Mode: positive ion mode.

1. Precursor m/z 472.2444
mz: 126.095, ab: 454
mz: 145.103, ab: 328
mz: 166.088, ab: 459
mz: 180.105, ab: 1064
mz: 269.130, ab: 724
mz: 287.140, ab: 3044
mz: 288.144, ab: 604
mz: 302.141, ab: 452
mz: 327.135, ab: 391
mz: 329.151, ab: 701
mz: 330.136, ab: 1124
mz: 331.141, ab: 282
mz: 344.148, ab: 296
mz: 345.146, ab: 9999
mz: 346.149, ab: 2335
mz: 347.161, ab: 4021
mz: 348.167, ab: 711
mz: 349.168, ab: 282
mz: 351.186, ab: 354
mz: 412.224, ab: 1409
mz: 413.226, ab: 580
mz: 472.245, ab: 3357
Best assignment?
C25H34N3O6+; most likely C25H33N3O6 as [M+H]+. No structure assigned. A better scan would help confirm this. Estimated probability 0.74. Eluted at 4.6 min.

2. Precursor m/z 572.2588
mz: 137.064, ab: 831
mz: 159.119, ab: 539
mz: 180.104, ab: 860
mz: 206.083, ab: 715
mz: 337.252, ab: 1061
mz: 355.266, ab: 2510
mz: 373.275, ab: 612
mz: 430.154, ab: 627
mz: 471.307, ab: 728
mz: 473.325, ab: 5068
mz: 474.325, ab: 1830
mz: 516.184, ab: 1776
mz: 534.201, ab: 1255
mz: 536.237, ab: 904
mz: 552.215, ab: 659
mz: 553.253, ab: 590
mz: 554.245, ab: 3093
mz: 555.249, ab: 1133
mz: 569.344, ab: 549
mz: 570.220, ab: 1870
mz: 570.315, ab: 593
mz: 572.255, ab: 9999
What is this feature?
Unassigned. Eluted at 4.6 min.

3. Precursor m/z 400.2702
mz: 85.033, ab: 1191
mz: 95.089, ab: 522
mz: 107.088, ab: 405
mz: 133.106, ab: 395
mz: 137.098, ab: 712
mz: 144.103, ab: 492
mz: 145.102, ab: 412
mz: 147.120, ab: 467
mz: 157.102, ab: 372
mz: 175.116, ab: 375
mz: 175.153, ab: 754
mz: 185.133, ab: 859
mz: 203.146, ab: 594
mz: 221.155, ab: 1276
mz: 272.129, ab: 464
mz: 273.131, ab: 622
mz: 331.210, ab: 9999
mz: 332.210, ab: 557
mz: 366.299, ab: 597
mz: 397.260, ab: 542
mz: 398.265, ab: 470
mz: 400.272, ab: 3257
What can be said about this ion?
Ion formula probably C21H38NO6+. Eluted at 4.7 min.

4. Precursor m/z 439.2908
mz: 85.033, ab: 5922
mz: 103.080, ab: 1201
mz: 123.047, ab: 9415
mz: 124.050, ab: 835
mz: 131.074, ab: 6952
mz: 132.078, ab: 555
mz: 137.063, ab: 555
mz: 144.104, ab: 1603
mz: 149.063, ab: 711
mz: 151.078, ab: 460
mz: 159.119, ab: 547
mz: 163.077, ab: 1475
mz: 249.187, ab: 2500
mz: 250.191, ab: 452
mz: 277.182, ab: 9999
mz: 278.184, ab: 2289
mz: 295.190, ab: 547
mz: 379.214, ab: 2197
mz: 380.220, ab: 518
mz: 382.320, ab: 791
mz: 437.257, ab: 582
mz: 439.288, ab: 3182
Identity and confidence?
Ion formula probably C21H43O9+. Another ion of the same compound would help confirm this. Much of the strong signal is not assigned to this ion. Eluted at 4.8 min.

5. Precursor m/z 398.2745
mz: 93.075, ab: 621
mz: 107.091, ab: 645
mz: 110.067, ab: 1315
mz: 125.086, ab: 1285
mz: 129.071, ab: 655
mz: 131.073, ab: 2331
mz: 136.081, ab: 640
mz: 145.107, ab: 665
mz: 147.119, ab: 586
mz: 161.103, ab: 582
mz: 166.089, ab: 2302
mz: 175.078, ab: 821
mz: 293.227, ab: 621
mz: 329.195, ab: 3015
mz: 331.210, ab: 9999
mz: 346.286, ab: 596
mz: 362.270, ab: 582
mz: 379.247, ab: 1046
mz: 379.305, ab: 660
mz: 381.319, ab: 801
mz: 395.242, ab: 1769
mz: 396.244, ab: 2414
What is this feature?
Ion formula probably C18H40NO8+. Another ion of the same compound would help confirm this. Eluted at 4.6 min.

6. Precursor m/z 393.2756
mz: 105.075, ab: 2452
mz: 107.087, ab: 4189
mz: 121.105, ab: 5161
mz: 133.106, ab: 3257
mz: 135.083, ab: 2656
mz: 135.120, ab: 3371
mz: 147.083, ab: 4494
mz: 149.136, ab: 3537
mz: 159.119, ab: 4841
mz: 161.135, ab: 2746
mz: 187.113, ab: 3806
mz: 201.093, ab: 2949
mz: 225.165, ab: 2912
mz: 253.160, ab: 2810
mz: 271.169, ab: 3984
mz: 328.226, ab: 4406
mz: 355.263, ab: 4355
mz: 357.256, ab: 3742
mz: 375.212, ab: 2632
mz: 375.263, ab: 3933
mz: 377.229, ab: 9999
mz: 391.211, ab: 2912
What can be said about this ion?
Neutral losses: 2 H2O to 357.256. Eluted at 4.7 min.

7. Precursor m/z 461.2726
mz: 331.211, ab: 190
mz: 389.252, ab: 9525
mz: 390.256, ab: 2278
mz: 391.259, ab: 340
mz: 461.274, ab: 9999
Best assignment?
C21H42NaO9+; most likely C21H42O9 as [M+Na]+. No structure assigned. Estimated probability 0.78. Eluted at 4.8 min.
Structure candidates for C21H42O9 [M+Na]+, most likely first: CC(O)COC(C)COC(C)COC(C)COC(C)COC(C)COCCC(=O)O (0.24); CC(O)COC(C)COC(C)COC(C)COC(C)COC(C)COC(C)C(=O)O (in silico) (0.11); not listed (0.65)

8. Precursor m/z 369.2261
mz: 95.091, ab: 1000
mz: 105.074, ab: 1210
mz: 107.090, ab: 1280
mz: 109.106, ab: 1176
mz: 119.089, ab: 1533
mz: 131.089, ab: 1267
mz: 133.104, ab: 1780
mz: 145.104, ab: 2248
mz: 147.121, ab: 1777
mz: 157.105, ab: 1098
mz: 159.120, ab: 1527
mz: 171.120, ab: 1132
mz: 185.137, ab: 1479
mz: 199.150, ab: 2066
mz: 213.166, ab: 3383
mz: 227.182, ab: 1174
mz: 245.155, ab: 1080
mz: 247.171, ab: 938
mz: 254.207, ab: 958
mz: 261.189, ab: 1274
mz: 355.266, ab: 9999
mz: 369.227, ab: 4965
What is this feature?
The ion is C18H34NaO6+. Another ion of the same compound would help confirm this. Much of the strong signal is not assigned to this ion. Eluted at 4.8 min.

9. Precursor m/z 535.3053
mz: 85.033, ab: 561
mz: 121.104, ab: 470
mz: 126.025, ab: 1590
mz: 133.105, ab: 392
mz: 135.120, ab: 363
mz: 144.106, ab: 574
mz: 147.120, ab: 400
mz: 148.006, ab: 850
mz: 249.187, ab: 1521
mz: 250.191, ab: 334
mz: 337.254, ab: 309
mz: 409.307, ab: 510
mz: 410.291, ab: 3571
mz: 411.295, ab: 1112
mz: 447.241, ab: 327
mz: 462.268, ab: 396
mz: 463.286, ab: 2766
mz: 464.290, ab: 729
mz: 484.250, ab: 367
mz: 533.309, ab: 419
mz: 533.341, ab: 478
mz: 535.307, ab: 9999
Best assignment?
Ion formula probably C25H47N2O8S+. Estimated probability 0.64. Eluted at 4.7 min.
Structure candidates for C25H46N2O8S [M+H]+, most likely first: C[N+](C)(C)CC(CC(=O)[O-])OC(=O)CCCCCCCC=CCCCCCC(=O)NCCS(=O)(=O)O (in silico) (0.22); not listed (0.78)

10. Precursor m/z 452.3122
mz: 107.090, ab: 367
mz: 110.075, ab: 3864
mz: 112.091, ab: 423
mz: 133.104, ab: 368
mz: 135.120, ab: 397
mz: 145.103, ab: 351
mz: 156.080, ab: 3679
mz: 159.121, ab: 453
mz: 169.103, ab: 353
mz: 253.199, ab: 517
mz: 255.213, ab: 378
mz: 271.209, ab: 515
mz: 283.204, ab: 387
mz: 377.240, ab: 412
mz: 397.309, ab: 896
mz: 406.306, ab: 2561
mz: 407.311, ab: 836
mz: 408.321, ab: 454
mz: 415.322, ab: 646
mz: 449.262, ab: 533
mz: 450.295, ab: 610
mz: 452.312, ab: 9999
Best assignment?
The ion is C24H42N3O5+. A better scan would help confirm this. Eluted at 4.6 min.

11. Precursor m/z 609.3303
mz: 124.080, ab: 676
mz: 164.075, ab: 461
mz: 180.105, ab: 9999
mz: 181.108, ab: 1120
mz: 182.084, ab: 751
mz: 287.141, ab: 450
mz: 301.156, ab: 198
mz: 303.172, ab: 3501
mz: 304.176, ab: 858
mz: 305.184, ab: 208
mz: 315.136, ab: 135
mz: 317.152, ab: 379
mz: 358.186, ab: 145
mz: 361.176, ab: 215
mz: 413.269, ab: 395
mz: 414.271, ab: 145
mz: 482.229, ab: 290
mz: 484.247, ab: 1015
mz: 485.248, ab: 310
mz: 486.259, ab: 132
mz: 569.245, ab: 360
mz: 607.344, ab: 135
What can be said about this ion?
C33H45N4O7+; most likely C33H44N4O7 as [M+H]+. No structure assigned. Likely class: Tetrapyrroles and derivatives. Estimated probability 0.86. Eluted at 4.8 min.
Structure candidates for C33H44N4O7 [M+H]+, most likely first: CCC1=C(C)C(Cc2[nH]c(Cc3[nH]c(CC4NC(=O)C(C)=C4CCO)c(C)c3CCC(=O)O)c(CCC(=O)O)c2C)NC1=O (0.30); CC=C1C(=O)NC(Cc2[nH]c(Cc3[nH]c(=CC4NC(=O)C(C)C4CC)c(=CO)c3CCC(=O)O)c(CCC(=O)O)c2C)C1C (0.04); CCC1C(=O)NC(Cc2[nH]c(Cc3[nH]c(C=C4NC(=O)C(C)C4CC)c(C)c3CCC(=O)O)c(CCC(=O)O)c2C)C1=CO (0.04); not listed (0.62)

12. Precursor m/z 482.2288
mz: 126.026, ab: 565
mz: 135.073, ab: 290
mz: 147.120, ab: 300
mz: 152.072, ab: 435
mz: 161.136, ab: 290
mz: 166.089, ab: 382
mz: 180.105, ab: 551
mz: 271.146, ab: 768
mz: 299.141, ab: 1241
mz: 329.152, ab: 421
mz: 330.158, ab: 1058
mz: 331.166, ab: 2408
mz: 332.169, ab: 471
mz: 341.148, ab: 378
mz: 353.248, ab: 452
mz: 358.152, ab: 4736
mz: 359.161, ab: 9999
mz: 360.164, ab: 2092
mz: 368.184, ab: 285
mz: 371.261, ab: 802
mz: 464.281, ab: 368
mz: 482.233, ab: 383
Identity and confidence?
C26H32N3O6+; most likely C26H31N3O6 as [M+H]+. No structure assigned. Estimated probability 0.77. Eluted at 4.7 min.

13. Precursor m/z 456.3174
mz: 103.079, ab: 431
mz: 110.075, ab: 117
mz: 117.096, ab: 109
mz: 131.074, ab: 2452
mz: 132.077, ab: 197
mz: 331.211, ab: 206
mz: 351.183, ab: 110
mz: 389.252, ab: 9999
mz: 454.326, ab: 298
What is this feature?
Ion formula probably C21H46NO9+. A better scan would help confirm this. Eluted at 4.8 min.

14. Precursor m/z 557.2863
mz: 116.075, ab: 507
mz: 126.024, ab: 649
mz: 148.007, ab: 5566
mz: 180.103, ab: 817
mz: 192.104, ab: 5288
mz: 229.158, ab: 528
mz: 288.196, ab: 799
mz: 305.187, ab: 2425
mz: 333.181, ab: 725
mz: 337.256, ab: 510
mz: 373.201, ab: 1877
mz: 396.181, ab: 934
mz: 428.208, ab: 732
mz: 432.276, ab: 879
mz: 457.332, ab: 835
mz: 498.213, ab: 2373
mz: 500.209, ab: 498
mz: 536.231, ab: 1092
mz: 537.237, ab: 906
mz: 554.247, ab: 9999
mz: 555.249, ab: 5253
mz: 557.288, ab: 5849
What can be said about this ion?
Ion formula probably C25H46N2NaO8S+. Another ion of the same compound would help confirm this. Eluted at 4.7 min.

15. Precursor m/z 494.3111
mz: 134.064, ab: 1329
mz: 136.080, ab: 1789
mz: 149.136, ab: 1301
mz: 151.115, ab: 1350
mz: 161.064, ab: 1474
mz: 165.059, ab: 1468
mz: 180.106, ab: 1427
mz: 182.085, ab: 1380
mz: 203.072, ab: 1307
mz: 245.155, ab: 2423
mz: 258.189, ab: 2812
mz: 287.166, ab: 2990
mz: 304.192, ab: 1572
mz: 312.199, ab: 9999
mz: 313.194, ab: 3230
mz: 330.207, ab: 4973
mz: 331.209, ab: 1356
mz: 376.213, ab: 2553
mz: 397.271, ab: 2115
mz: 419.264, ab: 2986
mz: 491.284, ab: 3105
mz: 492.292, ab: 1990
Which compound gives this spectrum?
Ion formula probably C27H44NO7+. This spectrum alone may not be enough to confirm it. Eluted at 4.7 min.

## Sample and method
Species: Mus musculus
MS platform: impact
Material: feces
Treatment: Trypanosoma cruzi infection (CL+Luc)
Latitude and longitude as deposited: 32.84 N, 117.26 W
Time: day 35 post-infection
Health: Chagas disease (infected)
Extract: 50% methanol
Method: LC-MS C18 positive ESI, maXis Impact
Infection phase: post
Keywords: Chagas, fecal, Trypanosoma cruzi
MassIVE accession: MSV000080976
